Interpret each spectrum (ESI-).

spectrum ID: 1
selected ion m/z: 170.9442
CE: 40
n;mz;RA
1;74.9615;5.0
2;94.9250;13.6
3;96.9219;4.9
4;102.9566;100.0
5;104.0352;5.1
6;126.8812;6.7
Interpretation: Reads as inorganic or metal-containing ion. RT = 42 s

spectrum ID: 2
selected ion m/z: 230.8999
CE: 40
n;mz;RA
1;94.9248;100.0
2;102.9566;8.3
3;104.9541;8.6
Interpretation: Reads as inorganic or metal-containing ion. RT = 42 s

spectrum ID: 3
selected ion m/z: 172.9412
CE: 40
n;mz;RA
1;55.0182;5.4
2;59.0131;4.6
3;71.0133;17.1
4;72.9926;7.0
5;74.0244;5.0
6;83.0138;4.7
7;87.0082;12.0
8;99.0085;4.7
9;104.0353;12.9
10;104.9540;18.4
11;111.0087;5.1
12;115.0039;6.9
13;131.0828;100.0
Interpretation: Unknown. The spectrum may be mixed. RT = 42 s

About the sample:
Species: Canis lupus familiaris
Acquired on: Thermo Q Exactive Orbitrap
Study design: Serum metabolomes of diabetic dogs were compared with breed-matched healthy control dogs to test whether they resemble human type 1 diabetes. Untargeted LC-MS was run in positive and negative ion modes.
Material: serum
This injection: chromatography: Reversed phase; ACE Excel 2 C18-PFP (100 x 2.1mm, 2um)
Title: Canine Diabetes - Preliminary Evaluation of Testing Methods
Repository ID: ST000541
